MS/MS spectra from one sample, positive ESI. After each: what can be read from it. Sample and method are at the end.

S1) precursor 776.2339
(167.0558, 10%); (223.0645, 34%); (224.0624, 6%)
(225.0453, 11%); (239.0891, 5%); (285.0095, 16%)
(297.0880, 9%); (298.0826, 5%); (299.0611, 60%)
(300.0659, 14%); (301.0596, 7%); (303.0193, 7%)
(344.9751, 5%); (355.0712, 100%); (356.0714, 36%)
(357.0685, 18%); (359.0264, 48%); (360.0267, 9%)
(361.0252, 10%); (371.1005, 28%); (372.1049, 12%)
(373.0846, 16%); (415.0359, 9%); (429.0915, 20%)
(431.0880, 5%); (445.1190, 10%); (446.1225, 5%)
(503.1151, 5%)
Likely siloxane background ion. tR 11.1 min.

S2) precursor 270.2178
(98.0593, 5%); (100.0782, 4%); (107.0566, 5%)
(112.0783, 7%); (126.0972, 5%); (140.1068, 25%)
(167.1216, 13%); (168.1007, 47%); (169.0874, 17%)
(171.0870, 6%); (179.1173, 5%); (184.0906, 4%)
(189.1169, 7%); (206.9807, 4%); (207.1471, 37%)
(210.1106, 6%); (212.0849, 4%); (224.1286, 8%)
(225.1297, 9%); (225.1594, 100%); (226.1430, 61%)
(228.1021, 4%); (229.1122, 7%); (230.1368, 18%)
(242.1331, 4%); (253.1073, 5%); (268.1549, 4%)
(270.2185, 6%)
Best ion formula, uncertain: C14H28N3O2+. This scan alone may not settle the call. tR 13.0 min.

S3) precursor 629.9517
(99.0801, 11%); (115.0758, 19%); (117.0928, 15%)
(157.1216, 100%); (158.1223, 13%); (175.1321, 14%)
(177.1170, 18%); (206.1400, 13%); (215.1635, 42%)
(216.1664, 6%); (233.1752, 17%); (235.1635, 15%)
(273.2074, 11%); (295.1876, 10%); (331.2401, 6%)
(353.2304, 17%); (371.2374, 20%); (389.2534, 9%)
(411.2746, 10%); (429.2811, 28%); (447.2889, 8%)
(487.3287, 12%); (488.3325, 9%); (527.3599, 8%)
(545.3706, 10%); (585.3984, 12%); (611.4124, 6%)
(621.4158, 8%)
By mass alone: 115.0758 C6H11O2+, 99.0801 C6H11O+. tR 11.0 min.

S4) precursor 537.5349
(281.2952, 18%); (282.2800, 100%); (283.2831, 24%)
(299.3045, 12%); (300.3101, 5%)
[M+H]+ of C34H68N2O2; a weak lead is N-[2-(hexadecanoylamino)ethyl]hexadecanamide, CCCCCCCCCCCCCCCC(=O)NCCNC(=O)CCCCCCCCCCCCCCC or something close to it. Likely class: Fatty Acyls. tR 11.0 min.
Structure candidates for C34H68N2O2 [M+H]+, most likely first: N-[2-(hexadecanoylamino)ethyl]hexadecanamide, CCCCCCCCCCCCCCCC(=O)NCCNC(=O)CCCCCCCCCCCCCCC 0.68; something else 0.32
Peaks: m/z 281.2952 C18H37N2+; m/z 282.2800 C18H36NO+; m/z 299.3045 C18H39N2O+

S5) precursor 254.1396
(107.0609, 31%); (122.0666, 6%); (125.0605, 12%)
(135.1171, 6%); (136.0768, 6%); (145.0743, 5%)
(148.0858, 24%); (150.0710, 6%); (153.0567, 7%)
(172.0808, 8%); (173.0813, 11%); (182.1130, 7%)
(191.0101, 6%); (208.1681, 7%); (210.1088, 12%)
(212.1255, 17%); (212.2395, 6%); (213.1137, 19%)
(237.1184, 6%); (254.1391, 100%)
Best ion formula, uncertain: C14H16N5+. tR 13.1 min.

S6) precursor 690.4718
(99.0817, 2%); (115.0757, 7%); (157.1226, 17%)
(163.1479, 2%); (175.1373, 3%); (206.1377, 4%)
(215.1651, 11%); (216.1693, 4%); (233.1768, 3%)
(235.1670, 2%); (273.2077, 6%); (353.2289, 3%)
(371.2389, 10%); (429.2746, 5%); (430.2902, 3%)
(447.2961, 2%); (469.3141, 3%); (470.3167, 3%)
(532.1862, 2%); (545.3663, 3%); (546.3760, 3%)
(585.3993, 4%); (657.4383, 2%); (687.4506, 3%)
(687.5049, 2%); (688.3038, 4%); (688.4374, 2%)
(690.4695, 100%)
By mass alone: 163.1479 C12H19+, 157.1226 C9H17O2+, 115.0757 C6H11O2+. tR 11.6 min.

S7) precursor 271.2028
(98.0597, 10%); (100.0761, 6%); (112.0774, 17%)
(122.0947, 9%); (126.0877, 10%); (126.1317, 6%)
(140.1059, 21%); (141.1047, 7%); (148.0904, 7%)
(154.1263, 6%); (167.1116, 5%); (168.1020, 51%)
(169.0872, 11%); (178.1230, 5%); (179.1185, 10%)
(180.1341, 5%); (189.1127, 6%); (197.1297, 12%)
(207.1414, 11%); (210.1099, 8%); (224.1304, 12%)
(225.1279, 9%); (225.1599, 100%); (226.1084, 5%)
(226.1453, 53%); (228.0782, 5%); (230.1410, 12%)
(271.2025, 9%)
Mass differences fit C2H7N to 226.1453. By mass alone: 100.0761 C5H10NO+, 98.0597 C5H8NO+. tR 10.8 min.

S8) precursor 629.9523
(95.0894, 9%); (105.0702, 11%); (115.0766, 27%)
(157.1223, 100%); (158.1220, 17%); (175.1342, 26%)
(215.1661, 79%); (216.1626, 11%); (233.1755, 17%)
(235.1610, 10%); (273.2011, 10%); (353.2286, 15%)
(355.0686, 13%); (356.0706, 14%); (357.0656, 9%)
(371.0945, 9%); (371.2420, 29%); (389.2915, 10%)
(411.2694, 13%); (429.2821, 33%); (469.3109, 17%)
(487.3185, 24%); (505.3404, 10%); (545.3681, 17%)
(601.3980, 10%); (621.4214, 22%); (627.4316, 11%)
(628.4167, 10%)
By mass alone: 157.1223 C9H17O2+, 105.0702 C8H9+. tR 11.0 min.

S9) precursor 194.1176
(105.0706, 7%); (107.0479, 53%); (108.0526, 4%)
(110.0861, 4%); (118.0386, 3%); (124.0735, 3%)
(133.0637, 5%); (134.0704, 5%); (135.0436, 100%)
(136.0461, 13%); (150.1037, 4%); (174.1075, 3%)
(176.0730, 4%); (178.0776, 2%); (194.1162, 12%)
Ion formula C11H16NO2+; adduct and structure open. This scan alone may not settle the call. tR 13.1 min.
Structure candidates for C11H16NO2 [M]+, most likely first: (4-carboxyphenyl)methyl-trimethylazanium, C[N+](C)(C)Cc1ccc(C(=O)O)cc1 0.24; something else 0.76
Peaks: m/z 105.0706 C8H9+ (C3H7NO2 lost); m/z 133.0637 C9H9O+ (C2H7NO lost); m/z 135.0436 C8H7O2+ (C3H9N lost); m/z 194.1162 C11H16NO2+ (precursor)

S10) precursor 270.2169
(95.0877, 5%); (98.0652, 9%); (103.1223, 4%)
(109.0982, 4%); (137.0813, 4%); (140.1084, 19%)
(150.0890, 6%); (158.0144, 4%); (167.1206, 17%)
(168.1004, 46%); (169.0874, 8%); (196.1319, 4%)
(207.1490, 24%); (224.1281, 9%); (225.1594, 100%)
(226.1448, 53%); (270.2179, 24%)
Best ion formula, uncertain: C14H28N3O2+. This scan alone may not settle the call. tR 12.5 min.

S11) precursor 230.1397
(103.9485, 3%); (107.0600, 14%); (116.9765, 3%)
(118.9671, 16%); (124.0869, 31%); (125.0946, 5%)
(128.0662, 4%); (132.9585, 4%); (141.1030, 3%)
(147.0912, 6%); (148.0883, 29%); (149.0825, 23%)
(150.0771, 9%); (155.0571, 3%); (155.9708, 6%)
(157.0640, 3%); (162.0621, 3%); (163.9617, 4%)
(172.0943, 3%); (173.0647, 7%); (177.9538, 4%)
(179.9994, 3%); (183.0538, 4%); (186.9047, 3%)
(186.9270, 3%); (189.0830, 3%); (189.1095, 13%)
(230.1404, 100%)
Ion formula C12H16N5+; adduct and structure open. This scan alone may not settle the call. tR 13.1 min.

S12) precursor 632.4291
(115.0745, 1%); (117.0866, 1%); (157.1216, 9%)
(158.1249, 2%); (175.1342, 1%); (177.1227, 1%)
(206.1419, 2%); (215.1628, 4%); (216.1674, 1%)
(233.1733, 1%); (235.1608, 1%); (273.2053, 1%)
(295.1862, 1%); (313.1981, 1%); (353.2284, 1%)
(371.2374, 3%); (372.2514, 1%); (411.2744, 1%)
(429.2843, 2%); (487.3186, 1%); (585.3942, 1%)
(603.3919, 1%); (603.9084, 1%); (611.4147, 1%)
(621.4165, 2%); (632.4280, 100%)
Ranked ion formulas (unconfirmed): C32H62N3O7S+ 0.37. tR 11.0 min.

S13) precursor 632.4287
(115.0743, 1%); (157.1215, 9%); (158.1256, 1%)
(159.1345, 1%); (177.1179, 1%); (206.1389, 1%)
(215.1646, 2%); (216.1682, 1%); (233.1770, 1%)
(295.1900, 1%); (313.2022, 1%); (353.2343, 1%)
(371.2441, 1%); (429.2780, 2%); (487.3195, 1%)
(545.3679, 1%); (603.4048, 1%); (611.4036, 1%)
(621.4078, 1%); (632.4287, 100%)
Ranked ion formulas (unconfirmed): C32H62N3O7S+ 0.12. tR 11.0 min.

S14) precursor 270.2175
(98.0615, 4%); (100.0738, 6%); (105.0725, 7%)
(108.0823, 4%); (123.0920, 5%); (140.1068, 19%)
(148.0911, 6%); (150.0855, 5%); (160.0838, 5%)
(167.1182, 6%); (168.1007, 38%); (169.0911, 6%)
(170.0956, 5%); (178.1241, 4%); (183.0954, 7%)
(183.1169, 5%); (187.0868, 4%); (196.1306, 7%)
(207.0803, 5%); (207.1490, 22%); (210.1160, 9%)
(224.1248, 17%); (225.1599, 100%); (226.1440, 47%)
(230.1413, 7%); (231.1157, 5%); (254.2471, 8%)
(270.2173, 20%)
C14H28N3O2+; most likely C14H27N3O2 as [M+H]+. No structure assigned. This scan alone may not settle the call. tR 10.9 min.
Peaks: m/z 123.0920 C7H11N2+; m/z 140.1068 C8H14NO+; m/z 167.1182 C9H15N2O+; m/z 207.1490 C12H19N2O+ (C2H9NO lost); m/z 225.1599 C12H21N2O2+ (C2H7N lost); m/z 270.2173 C14H28N3O2+ (precursor)

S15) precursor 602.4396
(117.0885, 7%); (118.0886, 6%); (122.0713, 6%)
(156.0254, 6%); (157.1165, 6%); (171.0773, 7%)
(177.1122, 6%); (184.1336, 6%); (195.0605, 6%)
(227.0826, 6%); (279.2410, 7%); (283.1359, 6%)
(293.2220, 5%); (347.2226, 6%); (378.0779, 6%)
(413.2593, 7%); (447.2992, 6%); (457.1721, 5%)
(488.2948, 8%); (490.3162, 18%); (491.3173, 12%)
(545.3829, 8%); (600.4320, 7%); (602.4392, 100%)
Best ion formula, uncertain: C34H61NNaO6+. This scan alone may not settle the call. tR 11.0 min.

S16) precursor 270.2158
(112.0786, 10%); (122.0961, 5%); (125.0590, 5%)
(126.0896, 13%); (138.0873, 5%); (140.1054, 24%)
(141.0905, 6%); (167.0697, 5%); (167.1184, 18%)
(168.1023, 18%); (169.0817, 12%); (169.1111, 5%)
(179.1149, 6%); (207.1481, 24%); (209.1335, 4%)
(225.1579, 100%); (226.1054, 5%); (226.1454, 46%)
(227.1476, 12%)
Best ion formula, uncertain: C14H28N3O2+. This scan alone may not settle the call. tR 11.9 min.

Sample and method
Sample origin: Staphylococcus aureus
MS platform: maXis
Study design: Monocultures and cocultures of the skin bacteria Cutibacterium acnes and Staphylococcus aureus were grown anaerobically in BHI medium with XAD16 resin. The study asks how coculture changes the secreted metabolite profile compared with monocultures and medium controls.
Extract: methanol-water (4:1)
Strain: JE2
Treatment: monoculture
Medium: BHI with XAD16
Method: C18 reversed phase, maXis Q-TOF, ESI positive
Material: culture XAD16 extract
Setting: anaerobic
Data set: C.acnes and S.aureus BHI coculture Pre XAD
